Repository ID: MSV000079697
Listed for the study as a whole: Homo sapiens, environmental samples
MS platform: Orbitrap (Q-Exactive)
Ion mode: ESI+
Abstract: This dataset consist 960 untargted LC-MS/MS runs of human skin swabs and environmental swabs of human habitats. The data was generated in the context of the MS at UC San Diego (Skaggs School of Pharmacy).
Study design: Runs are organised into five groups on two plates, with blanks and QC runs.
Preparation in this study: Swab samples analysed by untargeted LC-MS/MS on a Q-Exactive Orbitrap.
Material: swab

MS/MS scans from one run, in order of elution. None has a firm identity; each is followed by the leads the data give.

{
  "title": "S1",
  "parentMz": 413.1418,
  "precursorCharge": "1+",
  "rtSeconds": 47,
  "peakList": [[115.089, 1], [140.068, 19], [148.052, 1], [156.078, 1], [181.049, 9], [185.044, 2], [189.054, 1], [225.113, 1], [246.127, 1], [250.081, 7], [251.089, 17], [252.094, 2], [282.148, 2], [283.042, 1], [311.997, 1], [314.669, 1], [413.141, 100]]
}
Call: Precursor loses C6H10O5 to 251.089. Ion C17H26NaO10+, likely [M+Na]+ of C17H26O10; structure open.
Structure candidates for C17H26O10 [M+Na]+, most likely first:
  COc1cc(CC(O)CO)cc(OC)c1OC1OC(CO)C(O)C(O)C1O 50%
  other 50%

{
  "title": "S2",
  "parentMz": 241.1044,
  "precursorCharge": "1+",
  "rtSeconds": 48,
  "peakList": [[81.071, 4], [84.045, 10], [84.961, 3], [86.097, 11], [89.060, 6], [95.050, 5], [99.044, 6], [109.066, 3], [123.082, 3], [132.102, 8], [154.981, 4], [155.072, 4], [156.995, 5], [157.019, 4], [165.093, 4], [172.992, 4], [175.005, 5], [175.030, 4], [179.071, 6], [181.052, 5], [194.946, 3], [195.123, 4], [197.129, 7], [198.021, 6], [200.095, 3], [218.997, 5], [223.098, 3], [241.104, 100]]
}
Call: Small ions: 132.102 C6H14NO2+, 99.044 C5H7O2+, 89.060 C4H9O2+. Formula: undetermined. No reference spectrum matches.

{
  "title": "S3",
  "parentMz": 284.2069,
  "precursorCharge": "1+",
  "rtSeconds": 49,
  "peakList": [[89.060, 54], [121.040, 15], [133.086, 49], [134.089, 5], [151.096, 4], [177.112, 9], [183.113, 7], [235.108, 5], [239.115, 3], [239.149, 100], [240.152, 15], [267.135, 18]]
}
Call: Precursor loses C2H7N to 239.149. Ion C12H30NO6+, likely [M+NH4]+ of C12H26O6; structure open. Class: Organooxygen compounds. This scan alone may not settle the call.
Structure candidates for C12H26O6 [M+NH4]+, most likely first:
  3,6,9,12,15-Pentaoxaheptadecan-1-ol, CCOCCOCCOCCOCCOCCO 49%
  other 51%

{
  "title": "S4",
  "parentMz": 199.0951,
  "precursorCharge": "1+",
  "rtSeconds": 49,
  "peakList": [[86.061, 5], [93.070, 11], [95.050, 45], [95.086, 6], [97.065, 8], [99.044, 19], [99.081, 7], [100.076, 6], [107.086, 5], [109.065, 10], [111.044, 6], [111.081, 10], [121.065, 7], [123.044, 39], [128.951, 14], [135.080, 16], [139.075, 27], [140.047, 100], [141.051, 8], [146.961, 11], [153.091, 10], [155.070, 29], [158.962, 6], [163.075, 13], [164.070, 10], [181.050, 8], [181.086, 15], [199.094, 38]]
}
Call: Precursor loses H2O to 181.086, 2 H2O to 163.075, CH2O2 to 153.091. Small ions: 155.070 C8H11O3+, 123.044 C7H7O2+, 95.050 C6H7O+. Formula: undetermined. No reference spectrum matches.

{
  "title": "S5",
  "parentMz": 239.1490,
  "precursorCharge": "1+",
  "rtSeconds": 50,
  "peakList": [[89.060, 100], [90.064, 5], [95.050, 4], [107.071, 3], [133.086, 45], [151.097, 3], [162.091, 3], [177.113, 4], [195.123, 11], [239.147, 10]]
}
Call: [M+H]+ of C10H22O6, probably pentaethylene glycol, OCCOCCOCCOCCOCCO. Class: Organooxygen compounds.
Structure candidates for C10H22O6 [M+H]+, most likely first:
  pentaethylene glycol, OCCOCCOCCOCCOCCO 78%
  other 22%

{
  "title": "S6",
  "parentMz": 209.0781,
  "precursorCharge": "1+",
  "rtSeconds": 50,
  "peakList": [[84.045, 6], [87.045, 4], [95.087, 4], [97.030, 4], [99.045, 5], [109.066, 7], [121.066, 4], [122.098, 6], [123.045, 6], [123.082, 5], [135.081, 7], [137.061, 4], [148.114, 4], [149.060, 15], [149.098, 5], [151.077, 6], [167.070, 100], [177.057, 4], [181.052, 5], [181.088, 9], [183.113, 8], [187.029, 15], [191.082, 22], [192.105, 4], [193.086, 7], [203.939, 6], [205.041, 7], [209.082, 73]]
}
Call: Formula: undetermined. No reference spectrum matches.

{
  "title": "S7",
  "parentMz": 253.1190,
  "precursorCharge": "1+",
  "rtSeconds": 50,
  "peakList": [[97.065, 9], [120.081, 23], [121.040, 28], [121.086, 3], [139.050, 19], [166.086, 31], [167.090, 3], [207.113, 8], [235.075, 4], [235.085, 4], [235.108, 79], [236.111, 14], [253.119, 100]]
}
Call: Precursor loses CH2O2 to 207.113. Ion C12H17N2O4+, likely [M+H]+ of C12H16N2O4; structure open.

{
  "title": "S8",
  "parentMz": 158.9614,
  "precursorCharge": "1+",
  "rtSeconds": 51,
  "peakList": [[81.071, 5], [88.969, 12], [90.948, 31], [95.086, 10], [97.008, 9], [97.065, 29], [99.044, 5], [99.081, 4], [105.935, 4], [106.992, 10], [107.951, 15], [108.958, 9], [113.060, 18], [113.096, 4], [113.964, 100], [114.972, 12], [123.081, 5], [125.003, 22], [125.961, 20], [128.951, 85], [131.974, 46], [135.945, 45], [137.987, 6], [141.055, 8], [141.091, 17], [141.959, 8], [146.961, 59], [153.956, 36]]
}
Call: Reads as inorganic or metal-containing ion.

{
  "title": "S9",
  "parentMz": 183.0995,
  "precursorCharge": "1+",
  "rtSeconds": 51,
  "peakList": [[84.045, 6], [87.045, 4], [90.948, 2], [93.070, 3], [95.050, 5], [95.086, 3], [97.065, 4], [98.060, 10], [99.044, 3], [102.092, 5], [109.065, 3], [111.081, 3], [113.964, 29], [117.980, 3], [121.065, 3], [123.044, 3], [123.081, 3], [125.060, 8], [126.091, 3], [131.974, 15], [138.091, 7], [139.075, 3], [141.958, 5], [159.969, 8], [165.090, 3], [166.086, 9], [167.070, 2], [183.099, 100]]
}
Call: Precursor loses H2O to 165.090. The ion is C6H11N6O+.

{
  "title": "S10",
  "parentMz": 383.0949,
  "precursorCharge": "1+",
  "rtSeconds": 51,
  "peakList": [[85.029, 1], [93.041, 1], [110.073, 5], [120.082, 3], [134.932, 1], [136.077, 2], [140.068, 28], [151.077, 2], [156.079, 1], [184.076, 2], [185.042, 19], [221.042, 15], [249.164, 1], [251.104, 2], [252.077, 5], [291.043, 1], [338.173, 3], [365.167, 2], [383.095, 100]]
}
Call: Precursor loses C6H10O5 to 221.042. The ion is C15H20NaO10+.

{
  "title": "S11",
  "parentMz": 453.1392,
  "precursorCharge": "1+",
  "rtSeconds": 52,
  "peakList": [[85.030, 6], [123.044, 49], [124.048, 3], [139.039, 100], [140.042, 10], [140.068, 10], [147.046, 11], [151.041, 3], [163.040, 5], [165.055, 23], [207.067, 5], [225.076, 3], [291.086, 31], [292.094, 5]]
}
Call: Precursor loses C6H10O5 to 291.086. [M+H]+ of C21H24O11; a weak lead is Catechin 7-O-glucopyranoside, OCC1OC(Oc2cc(O)c3c(c2)OC(c2ccc(O)c(O)c2)C(O)C3)C(O)C(O)C1O or something close to it. Class: Flavonoids.
Structure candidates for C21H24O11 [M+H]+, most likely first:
  Catechin 7-O-glucopyranoside, OCC1OC(Oc2cc(O)c3c(c2)OC(c2ccc(O)c(O)c2)C(O)C3)C(O)C(O)C1O 50%
  Catechin-5-O-glucoside, OCC1OC(Oc2cc(O)cc3c2CC(O)C(c2ccc(O)c(O)c2)O3)C(O)C(O)C1O 17%
  Catechin 4'-O-glucopyranoside, OCC1OC(Oc2ccc(C3Oc4cc(O)cc(O)c4CC3O)cc2O)C(O)C(O)C1O 7%
  Catechin 3'-glucoside, OCC1OC(Oc2cc(C3Oc4cc(O)cc(O)c4CC3O)ccc2O)C(O)C(O)C1O 5%
  other 21%

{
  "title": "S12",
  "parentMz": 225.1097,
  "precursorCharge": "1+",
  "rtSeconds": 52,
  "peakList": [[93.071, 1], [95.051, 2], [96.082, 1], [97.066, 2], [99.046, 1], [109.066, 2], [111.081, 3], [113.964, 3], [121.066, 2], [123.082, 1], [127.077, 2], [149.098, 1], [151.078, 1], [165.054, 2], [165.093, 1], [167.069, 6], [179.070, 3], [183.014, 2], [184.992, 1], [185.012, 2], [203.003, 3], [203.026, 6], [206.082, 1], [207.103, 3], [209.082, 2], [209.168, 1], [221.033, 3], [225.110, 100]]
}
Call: Best ion formula, uncertain: C10H18NaO4+.

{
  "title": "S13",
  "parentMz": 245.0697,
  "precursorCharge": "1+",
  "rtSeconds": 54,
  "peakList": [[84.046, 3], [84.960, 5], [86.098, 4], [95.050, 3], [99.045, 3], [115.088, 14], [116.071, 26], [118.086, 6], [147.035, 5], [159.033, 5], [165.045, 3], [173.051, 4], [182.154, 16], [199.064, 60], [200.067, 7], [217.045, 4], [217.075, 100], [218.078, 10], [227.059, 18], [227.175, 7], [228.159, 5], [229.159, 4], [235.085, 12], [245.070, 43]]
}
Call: Reads as metal adduct ion. This scan alone may not settle the call.

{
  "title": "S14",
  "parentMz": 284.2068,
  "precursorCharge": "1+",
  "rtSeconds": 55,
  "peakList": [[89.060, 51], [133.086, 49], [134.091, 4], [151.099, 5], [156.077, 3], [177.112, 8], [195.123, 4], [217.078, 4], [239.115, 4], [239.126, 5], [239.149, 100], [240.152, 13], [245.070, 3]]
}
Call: Precursor loses C2H7N to 239.149. [M+NH4]+ of C12H26O6; best candidate, uncertain: 3,6,9,12,15-Pentaoxaheptadecan-1-ol, CCOCCOCCOCCOCCOCCO. Class: Organooxygen compounds.
Structure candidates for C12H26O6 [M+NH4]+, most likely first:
  3,6,9,12,15-Pentaoxaheptadecan-1-ol, CCOCCOCCOCCOCCOCCO 54%
  other 46%

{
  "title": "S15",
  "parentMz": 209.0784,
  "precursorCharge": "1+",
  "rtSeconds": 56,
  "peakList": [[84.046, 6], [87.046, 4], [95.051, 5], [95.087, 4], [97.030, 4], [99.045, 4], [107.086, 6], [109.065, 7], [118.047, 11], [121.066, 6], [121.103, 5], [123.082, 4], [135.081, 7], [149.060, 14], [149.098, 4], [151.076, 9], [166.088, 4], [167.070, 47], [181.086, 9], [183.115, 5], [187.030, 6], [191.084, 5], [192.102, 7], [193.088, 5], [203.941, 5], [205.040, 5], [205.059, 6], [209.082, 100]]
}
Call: Small ions: 109.065 C7H9O+, 107.086 C8H11+. Formula: undetermined. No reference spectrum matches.

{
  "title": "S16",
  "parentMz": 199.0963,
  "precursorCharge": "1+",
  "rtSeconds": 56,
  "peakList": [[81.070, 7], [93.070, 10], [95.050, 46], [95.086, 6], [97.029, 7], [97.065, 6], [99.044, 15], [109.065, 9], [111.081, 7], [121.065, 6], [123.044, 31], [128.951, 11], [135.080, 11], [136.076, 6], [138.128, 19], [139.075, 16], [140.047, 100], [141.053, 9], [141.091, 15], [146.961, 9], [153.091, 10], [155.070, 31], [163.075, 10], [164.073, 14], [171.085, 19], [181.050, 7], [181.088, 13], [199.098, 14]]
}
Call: Precursor loses C2H4O2 to 139.075, CH2O2 + H2O to 135.080. Ion C10H15O4+, likely [M+H]+ of C10H14O4; structure open. This scan alone may not settle the call.

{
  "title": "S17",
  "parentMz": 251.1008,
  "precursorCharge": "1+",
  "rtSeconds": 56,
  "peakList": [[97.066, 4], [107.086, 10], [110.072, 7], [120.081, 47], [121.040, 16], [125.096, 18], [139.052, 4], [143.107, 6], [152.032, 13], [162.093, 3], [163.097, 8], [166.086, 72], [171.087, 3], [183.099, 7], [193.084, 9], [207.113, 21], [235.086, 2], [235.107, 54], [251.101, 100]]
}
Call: Best ion formula, uncertain: C10H16N2NaO4+. This scan alone may not settle the call.
Structure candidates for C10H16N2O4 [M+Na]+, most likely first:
  3-(3,6-dioxo-5-propan-2-ylpiperazin-2-yl)propanoic acid, CC(C)C1NC(=O)C(CCC(=O)O)NC1=O 20%
  other 80%

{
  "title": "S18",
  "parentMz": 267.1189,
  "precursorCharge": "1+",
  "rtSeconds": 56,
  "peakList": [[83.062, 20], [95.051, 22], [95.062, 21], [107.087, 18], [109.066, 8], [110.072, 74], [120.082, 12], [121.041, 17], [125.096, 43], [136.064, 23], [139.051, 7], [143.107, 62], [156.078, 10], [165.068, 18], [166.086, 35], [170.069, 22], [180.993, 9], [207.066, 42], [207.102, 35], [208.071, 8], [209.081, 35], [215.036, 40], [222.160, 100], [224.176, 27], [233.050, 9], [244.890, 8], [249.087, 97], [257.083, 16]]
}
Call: Small ions: 143.107 C8H15O2+, 125.096 C8H13O+, 110.072 C5H8N3+. Formula: undetermined. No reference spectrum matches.

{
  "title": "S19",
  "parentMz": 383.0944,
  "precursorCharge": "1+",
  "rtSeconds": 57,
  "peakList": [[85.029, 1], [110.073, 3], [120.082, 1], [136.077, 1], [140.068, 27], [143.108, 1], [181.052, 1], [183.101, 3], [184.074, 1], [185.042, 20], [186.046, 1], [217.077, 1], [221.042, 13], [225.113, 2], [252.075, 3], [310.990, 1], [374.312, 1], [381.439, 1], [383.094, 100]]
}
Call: Precursor loses C6H10O5 to 221.042. The ion is C15H20NaO10+.
